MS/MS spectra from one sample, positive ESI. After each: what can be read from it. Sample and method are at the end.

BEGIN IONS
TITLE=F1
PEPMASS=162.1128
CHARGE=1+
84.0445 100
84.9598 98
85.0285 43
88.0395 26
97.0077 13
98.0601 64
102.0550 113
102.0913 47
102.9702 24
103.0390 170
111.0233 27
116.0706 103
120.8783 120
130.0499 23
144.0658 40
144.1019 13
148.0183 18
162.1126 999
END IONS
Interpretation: Ion formula probably C7H16NO3+. Estimated probability 0.78. Elutes at 44 s.
Peaks:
  84.0445 = C4H6NO+ (C3H10O2 lost)
  85.0285 = C4H5O2+ (C3H11NO lost)
  88.0395 = C3H6NO2+ (C4H10O lost)
  98.0601 = C5H8NO+ (C2H8O2 lost)
  102.0550 = C4H8NO2+ (C3H8O lost)
  102.0913 = C5H12NO+ (C2H4O2 lost)
  103.0390 = C4H7O3+ (C3H9N lost)
  116.0706 = C5H10NO2+ (C2H6O lost)
  144.1019 = C7H14NO2+ (H2O lost)
  162.1126 = precursor

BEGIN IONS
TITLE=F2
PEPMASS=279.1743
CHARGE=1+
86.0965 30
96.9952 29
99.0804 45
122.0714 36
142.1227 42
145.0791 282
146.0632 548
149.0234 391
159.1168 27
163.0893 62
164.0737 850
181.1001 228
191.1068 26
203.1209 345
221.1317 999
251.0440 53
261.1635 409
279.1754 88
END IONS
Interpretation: Ion formula probably C12H27N2O3S+. Estimated probability 0.77. Elutes at 47 s.
Peaks:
  99.0804 = C6H11O+ (C6H16N2O2S lost)
  142.1227 = C8H16NO+ (C4H11NO2S lost)
  145.0791 = C6H13N2S+ (C6H14O3 lost)
  146.0632 = C6H12NOS+ (C6H15NO2 lost)
  163.0893 = C6H15N2OS+ (C6H12O2 lost)
  164.0737 = C6H14NO2S+ (C6H13NO lost)
  181.1001 = C6H17N2O2S+ (C6H10O lost)
  203.1209 = C9H19N2OS+ (C3H8O2 lost)
  221.1317 = C9H21N2O2S+ (C3H6O lost)
  261.1635 = C12H25N2O2S+ (H2O lost)
  279.1754 = precursor

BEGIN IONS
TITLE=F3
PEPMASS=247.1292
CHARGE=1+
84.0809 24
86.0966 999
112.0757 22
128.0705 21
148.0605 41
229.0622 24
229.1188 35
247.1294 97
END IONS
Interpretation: C10H19N2O5+; most likely C10H18N2O5 as [M+H]+. No structure assigned. Likely class: Carboxylic acids and derivatives. Estimated probability 0.97. Elutes at 55 s.
Peaks:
  86.0966 = C5H12N+ (C5H7NO5 lost)
  148.0605 = C5H10NO4+ (C5H9NO lost)
  247.1294 = precursor
Candidates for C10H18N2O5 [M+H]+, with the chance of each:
  Leu-Asp, CC(C)CC(N)C(=O)NC(CC(=O)O)C(=O)O: 0.06
  Ile-Asp, CCC(C)C(N)C(=O)NC(CC(=O)O)C(=O)O: 0.05
  not listed: 0.89

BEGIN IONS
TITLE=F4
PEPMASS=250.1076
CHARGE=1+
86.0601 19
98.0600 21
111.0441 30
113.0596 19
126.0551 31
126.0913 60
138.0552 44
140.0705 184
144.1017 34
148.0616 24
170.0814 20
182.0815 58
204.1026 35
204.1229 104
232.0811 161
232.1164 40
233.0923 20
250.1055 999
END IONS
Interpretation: Neutral losses: CH2O2 to 204.1026. Fragments with one fitting formula: 170.0814 C8H12NO3+, 148.0616 C6H6N5+, 144.1017 C7H14NO2+, 140.0705 C7H10NO2+, 138.0552 C7H8NO2+, 126.0913 C7H12NO+, 126.0551 C6H8NO2+, 113.0596 C6H9O2+, 111.0441 C6H7O2+, 98.0600 C5H8NO+, 86.0601 C4H8NO+. Elutes at 58 s.

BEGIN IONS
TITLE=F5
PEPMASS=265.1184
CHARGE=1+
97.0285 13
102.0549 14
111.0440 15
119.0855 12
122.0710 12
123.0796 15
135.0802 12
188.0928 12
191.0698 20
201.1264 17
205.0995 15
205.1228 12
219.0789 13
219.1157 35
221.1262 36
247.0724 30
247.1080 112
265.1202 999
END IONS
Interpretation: Neutral losses: H2O to 247.1080. Fragments with one fitting formula: 135.0802 C9H11O+, 122.0710 C6H8N3+, 119.0855 C9H11+, 111.0440 C6H7O2+, 102.0549 C4H8NO2+, 97.0285 C5H5O2+. Elutes at 71 s.

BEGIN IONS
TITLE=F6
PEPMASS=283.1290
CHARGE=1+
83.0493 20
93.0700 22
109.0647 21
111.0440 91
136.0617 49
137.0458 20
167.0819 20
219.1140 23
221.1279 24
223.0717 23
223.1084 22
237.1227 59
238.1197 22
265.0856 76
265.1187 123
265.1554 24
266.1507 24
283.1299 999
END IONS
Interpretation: C13H19N2O5+; most likely C13H18N2O5 as [M+H]+. No structure assigned. Estimated probability 0.81. Elutes at 72 s.
Peaks:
  83.0493 = C5H7O+
  93.0700 = C7H9+ (C6H10N2O5 lost)
  109.0647 = C7H9O+ (C6H10N2O4 lost)
  111.0440 = C6H7O2+ (C7H12N2O3 lost)
  167.0819 = C8H11N2O2+ (C5H8O3 lost)
  221.1279 = C12H17N2O2+ (CH2O3 lost)
  223.0717 = C10H11N2O4+ (C3H8O lost)
  223.1084 = C11H15N2O3+ (C2H4O2 lost)
  237.1227 = C12H17N2O3+ (CH2O2 lost)
  265.1187 = C13H17N2O4+ (H2O lost)
  283.1299 = precursor

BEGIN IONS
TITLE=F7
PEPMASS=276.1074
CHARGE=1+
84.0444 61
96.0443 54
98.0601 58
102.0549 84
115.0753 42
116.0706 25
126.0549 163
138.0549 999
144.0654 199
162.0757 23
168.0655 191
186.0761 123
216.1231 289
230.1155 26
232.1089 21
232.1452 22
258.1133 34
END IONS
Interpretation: Likely N-Acetylmuramic Acid, CC(=O)NC1C(O)OC(CO)C(O)C1OC(C)C(=O)O (C11H19NO8, [M+H-H2O]+). Likely class: Organooxygen compounds. Estimated probability 0.75. Elutes at 84 s.
Peaks:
  84.0444 = C4H6NO+ (C7H12O6 lost)
  96.0443 = C5H6NO+ (C6H12O6 lost)
  98.0601 = C5H8NO+ (C6H10O6 lost)
  102.0549 = C4H8NO2+ (C7H10O5 lost)
  115.0753 = C6H11O2+ (C5H7NO5 lost)
  126.0549 = C6H8NO2+ (C5H10O5 lost)
  138.0549 = C7H8NO2+ (C4H10O5 lost)
  144.0654 = C6H10NO3+ (C5H8O4 lost)
  168.0655 = C8H10NO3+ (C3H8O4 lost)
  186.0761 = C8H12NO4+ (C3H6O3 lost)
Candidates, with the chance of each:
  N-Acetylmuramic Acid, CC(=O)NC1C(O)OC(CO)C(O)C1OC(C)C(=O)O as [M+H-H2O]+: 0.75
  CC(O)=NC1C2OCC(O2)C(O)C1OC(C)C(=O)O as [M+H]+: 0.13
  not listed: 0.12

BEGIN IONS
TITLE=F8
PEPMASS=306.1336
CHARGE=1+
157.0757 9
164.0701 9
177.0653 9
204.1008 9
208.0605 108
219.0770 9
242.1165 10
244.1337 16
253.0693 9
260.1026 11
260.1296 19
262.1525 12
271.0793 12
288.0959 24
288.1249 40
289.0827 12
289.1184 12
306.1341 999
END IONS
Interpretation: Fragments with one fitting formula: 157.0757 C10H9N2+. Elutes at 89 s.

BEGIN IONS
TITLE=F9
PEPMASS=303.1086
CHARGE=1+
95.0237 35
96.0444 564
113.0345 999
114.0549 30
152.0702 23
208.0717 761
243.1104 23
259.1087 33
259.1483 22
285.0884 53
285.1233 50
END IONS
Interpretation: Fragments with one fitting formula: 113.0345 C4H5N2O2+, 96.0444 C5H6NO+. Tentative formulas, best first: C14H15N4O4+ (score 0.35, explains 77%). Elutes at 89 s.

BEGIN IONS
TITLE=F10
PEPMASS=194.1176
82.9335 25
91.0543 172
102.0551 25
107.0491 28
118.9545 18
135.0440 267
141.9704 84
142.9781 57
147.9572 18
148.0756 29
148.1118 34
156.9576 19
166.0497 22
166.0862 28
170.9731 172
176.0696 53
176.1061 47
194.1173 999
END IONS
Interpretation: C11H16NO2+; most likely C11H15NO2 as [M+H]+. No structure assigned. Estimated probability 0.80. Elutes at 109 s.
Peaks:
  91.0543 = C7H7+ (C4H9NO2 lost)
  102.0551 = C4H8NO2+ (C7H8 lost)
  107.0491 = C7H7O+ (C4H9NO lost)
  135.0440 = C8H7O2+ (C3H9N lost)
  148.0756 = C9H10NO+ (C2H6O lost)
  148.1118 = C10H14N+ (CH2O2 lost)
  166.0862 = C9H12NO2+ (C2H4 lost)
  176.1061 = C11H14NO+ (H2O lost)
  194.1173 = precursor

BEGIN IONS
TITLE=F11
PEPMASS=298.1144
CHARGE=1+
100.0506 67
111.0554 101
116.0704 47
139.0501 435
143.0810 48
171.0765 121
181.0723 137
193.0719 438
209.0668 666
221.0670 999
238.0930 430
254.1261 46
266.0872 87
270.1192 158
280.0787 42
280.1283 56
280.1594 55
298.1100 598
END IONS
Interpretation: Neutral losses: CO to 270.1192, C2H4O2 to 238.0930. Tentative formulas, best first: C11H16N5O5+ (score 0.89, explains 79%). If right, neutral C11H15N5O5, [M+H]+. If C11H16N5O5+: main product ions: 270.1192 C10H16N5O4+, 238.0930 C9H12N5O3+, 221.0670 C9H9N4O3+, 209.0668 C8H9N4O3+, 193.0719 C8H9N4O2+, 181.0723 C7H9N4O2+, 171.0765 C7H11N2O3+, 143.0810 C6H11N2O2+, 139.0501 C6H7N2O2+, 116.0704 C5H10NO2+, 111.0554 C5H7N2O+, 100.0506 C3H6N3O+. Elutes at 135 s.

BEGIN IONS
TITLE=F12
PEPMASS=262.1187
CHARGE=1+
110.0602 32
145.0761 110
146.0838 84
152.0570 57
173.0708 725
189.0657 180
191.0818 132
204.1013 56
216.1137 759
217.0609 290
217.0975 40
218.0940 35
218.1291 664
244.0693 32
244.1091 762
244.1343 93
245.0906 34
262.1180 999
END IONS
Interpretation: C13H16N3O3+; most likely C13H15N3O3 as [M+H]+. No structure assigned. Estimated probability 0.80. Elutes at 136 s.
Peaks:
  110.0602 = C6H8NO+ (C7H8N2O2 lost)
  145.0761 = C9H9N2+ (C4H7NO3 lost)
  146.0838 = C9H10N2+•
  173.0708 = C10H9N2O+ (C3H7NO2 lost)
  189.0657 = C10H9N2O2+ (C3H7NO lost)
  191.0818 = C10H11N2O2+ (C3H5NO lost)
  204.1013 = C12H14NO2+ (CH2N2O lost)
  216.1137 = C12H14N3O+ (CH2O2 lost)
  217.0609 = C11H9N2O3+ (C2H7N lost)
  217.0975 = C12H13N2O2+ (CH3NO lost)
  218.1291 = C12H16N3O+ (CO2 lost)
  262.1180 = precursor

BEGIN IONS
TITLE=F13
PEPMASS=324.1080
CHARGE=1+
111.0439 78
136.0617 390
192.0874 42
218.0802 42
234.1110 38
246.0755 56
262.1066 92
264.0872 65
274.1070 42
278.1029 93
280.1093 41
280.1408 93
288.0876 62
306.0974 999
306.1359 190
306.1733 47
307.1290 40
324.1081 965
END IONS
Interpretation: C15H18NO7+; most likely C15H17NO7 as [M+H]+. No structure assigned. Estimated probability 0.81. Elutes at 169 s.
Peaks:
  111.0439 = C6H7O2+
  192.0874 = C7H14NO5+ (C8H4O2 lost)
  218.0802 = C12H12NO3+ (C3H6O4 lost)
  246.0755 = C13H12NO4+ (C2H6O3 lost)
  262.1066 = C14H16NO4+ (CH2O3 lost)
  264.0872 = C13H14NO5+ (C2H4O2 lost)
  278.1029 = C14H16NO5+ (CH2O2 lost)
  288.0876 = C15H14NO5+ (2 H2O lost)
  306.0974 = C15H16NO6+ (H2O lost)
  324.1081 = precursor

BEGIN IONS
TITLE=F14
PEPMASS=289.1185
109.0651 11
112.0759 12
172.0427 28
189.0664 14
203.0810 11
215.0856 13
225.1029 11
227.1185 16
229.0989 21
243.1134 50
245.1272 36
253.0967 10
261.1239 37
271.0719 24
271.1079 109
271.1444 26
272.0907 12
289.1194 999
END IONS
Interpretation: C15H17N2O4+; most likely C15H16N2O4 as [M+H]+. No structure assigned. Estimated probability 0.77. Elutes at 195 s.
Peaks:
  109.0651 = C7H9O+ (C8H8N2O3 lost)
  112.0759 = C6H10NO+ (C9H7NO3 lost)
  189.0664 = C10H9N2O2+ (C5H8O2 lost)
  203.0810 = C11H11N2O2+ (C4H6O2 lost)
  225.1029 = C14H13N2O+ (CH2O2 + H2O lost)
  227.1185 = C14H15N2O+ (CH2O3 lost)
  243.1134 = C14H15N2O2+ (CH2O2 lost)
  253.0967 = C15H13N2O2+ (2 H2O lost)
  261.1239 = C14H17N2O3+ (CO lost)
  271.1079 = C15H15N2O3+ (H2O lost)
  272.0907 = C15H14NO4+ (NH3 lost)
  289.1194 = precursor
Candidates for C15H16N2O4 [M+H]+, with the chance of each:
  Apaziquone, Cn1c(C=CCO)c(CO)c2c1C(=O)C=C(N1CC1)C2=O: 0.30
  not listed: 0.70

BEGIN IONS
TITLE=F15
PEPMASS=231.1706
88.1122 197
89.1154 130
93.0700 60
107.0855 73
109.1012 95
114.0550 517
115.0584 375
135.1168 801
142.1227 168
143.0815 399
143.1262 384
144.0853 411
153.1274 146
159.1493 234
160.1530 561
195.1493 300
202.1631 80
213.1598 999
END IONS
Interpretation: C11H23N2O3+; most likely C11H22N2O3 as [M+H]+. No structure assigned. Estimated probability 0.81. Elutes at 201 s.
Peaks:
  88.1122 = C5H14N+ (C6H9NO3 lost)
  93.0700 = C7H9+ (C4H14N2O3 lost)
  107.0855 = C8H11+ (C3H12N2O3 lost)
  109.1012 = C8H13+ (C3H10N2O3 lost)
  114.0550 = C5H8NO2+ (C6H15NO lost)
  135.1168 = C10H15+ (CH8N2O3 lost)
  142.1227 = C8H16NO+ (C3H7NO2 lost)
  143.0815 = C6H11N2O2+ (C5H12O lost)
  153.1274 = C10H17O+ (CH6N2O2 lost)
  159.1493 = C8H19N2O+ (C3H4O2 lost)
  195.1493 = C11H19N2O+ (2 H2O lost)
  213.1598 = C11H21N2O2+ (H2O lost)

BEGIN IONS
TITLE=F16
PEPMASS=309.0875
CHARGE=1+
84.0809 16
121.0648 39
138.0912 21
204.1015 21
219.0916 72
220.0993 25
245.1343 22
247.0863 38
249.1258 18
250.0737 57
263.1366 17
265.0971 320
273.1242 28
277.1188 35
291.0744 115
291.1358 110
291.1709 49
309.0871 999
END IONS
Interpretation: C17H13N2O4+; most likely C17H12N2O4 as [M+H]+. No structure assigned. Estimated probability 0.80. Elutes at 203 s.
Peaks:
  219.0916 = C15H11N2+ (C2H2O4 lost)
  247.0863 = C16H11N2O+ (CH2O3 lost)
  250.0737 = C15H10N2O2+•
  265.0971 = C16H13N2O2+ (CO2 lost)
  309.0871 = precursor

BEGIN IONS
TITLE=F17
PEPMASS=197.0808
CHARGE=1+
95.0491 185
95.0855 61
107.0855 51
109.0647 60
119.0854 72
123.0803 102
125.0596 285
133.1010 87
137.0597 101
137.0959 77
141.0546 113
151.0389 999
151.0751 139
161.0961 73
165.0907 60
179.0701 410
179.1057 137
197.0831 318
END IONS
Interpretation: Tentatively beta-Hydroxypropiovanillone, COc1cc(C(=O)CCO)ccc1O (C10H12O4, [M+H]+). Likely class: Organooxygen compounds. Estimated probability 0.55. Elutes at 215 s.
Peaks:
  95.0491 = C6H7O+ (C4H6O3 lost)
  95.0855 = C7H11+ (C3H2O4 lost)
  107.0855 = C8H11+ (C2H2O4 lost)
  109.0647 = C7H9O+ (C3H4O3 lost)
  119.0854 = C9H11+ (CH2O4 lost)
  123.0803 = C8H11O+ (C2H2O3 lost)
  125.0596 = C7H9O2+ (C3H4O2 lost)
  137.0597 = C8H9O2+ (C2H4O2 lost)
  141.0546 = C7H9O3+ (C3H4O lost)
  151.0389 = C8H7O3+ (C2H6O lost)
  151.0751 = C9H11O2+ (CH2O2 lost)
  179.0701 = C10H11O3+ (H2O lost)
  197.0831 = precursor
Candidates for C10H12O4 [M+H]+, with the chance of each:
  beta-Hydroxypropiovanillone, COc1cc(C(=O)CCO)ccc1O: 0.55
  3-hydroxy-1-(3-hydroxy-4-methoxyphenyl)propan-1-one, COc1ccc(C(=O)CCO)cc1O: 0.03
  not listed: 0.42

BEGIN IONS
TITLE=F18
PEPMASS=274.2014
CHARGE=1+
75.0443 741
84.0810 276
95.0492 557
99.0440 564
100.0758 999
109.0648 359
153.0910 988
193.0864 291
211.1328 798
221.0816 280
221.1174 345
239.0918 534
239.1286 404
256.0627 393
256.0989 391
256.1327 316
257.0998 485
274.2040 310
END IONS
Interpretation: Ion formula probably C14H28NO4+. Elutes at 218 s.

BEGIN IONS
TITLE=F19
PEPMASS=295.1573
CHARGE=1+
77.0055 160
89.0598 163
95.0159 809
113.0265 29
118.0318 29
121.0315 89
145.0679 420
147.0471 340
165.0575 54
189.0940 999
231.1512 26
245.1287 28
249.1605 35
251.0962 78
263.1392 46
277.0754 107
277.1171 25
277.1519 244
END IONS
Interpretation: Tentative formulas, best first: C13H27O5S+ (score 0.66, explains 67%). If right, neutral C13H26O5S, [M+H]+. If C13H27O5S+: fragments: 189.0940 C9H17O2S+, 165.0575 C6H13O3S+, 147.0471 C6H11O2S+, 145.0679 C7H13OS+, 121.0315 C4H9O2S+, 95.0159 C2H7O2S+, 89.0598 C4H9O2+, 77.0055 C2H5OS+. Elutes at 220 s.

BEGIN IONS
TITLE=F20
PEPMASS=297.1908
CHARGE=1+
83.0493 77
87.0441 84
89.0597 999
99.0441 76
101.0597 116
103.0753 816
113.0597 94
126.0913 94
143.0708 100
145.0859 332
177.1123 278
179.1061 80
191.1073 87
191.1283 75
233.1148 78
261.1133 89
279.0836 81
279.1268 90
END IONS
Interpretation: Tentative formulas, best first: C13H29O7+ (score 0.62, explains 73%). If right, neutral C13H28O7, [M+H]+. If C13H29O7+: main product ions: 191.1283 C9H19O4+, 179.1061 C11H15O2+, 177.1123 C8H17O4+, 145.0859 C7H13O3+, 143.0708 C7H11O3+, 113.0597 C6H9O2+, 103.0753 C5H11O2+, 101.0597 C5H9O2+, 99.0441 C5H7O2+, 89.0597 C4H9O2+, 87.0441 C4H7O2+, 83.0493 C5H7O+. Elutes at 230 s.

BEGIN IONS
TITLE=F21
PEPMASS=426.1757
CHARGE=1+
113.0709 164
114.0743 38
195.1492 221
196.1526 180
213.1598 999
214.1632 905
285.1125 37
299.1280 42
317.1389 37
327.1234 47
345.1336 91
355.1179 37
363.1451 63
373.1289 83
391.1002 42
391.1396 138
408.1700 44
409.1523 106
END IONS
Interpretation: Ion formula probably C20H28NO9+. A better scan would help confirm this. Much of the strong signal is not assigned to this ion. Elutes at 232 s.

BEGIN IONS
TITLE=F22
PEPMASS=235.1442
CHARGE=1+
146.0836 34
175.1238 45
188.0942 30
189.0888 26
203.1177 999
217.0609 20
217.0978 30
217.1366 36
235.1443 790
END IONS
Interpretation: C13H19N2O2+; most likely C13H18N2O2 as [M+H]+. No structure assigned. Estimated probability 0.72. Elutes at 236 s.
Peaks:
  175.1238 = C11H15N2+ (C2H4O2 lost)
  203.1177 = C12H15N2O+ (CH4O lost)
  235.1443 = precursor

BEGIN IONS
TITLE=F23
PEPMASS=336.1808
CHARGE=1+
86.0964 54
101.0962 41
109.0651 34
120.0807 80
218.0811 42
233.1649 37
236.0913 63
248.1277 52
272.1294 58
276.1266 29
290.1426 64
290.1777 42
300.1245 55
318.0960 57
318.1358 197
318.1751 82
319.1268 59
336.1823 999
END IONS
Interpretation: C18H26NO5+; most likely C18H25NO5 as [M+H]+. No structure assigned. Elutes at 239 s.

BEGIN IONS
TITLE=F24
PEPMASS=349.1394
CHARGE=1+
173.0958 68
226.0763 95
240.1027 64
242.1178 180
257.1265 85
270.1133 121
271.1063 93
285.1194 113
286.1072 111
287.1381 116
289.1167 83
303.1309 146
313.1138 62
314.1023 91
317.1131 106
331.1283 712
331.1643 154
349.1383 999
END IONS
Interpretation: C17H21N2O6+; most likely C17H20N2O6 as [M+H]+. No structure assigned. A better scan would help confirm this. Estimated probability 0.77. Elutes at 243 s.
Peaks:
  173.0958 = C12H13O+ (C5H8N2O5 lost)
  240.1027 = C15H14NO2+ (C2H7NO4 lost)
  242.1178 = C15H16NO2+ (C2H5NO4 lost)
  270.1133 = C16H16NO3+ (CH5NO3 lost)
  286.1072 = C16H16NO4+ (CH5NO2 lost)
  287.1381 = C16H19N2O3+ (CH2O3 lost)
  314.1023 = C17H16NO5+ (H2O + NH3 lost)
  317.1131 = C16H17N2O5+ (CH4O lost)
  331.1283 = C17H19N2O5+ (H2O lost)
  349.1383 = precursor

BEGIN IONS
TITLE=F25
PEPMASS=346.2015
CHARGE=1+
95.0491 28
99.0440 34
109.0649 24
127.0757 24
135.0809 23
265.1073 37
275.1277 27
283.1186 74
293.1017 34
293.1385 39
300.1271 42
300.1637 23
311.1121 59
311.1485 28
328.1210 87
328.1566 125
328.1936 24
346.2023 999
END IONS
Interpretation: Fragments with one fitting formula: 127.0757 C7H11O2+, 109.0649 C7H9O+, 99.0440 C5H7O2+, 95.0491 C6H7O+. Elutes at 245 s.

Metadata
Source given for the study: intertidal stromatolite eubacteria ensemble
Instrument: Q Exactive
Material: pool water (dissolved organic matter)
Method: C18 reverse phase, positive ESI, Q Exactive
Site: S3
Setting: stromatolite barrage pool
Title: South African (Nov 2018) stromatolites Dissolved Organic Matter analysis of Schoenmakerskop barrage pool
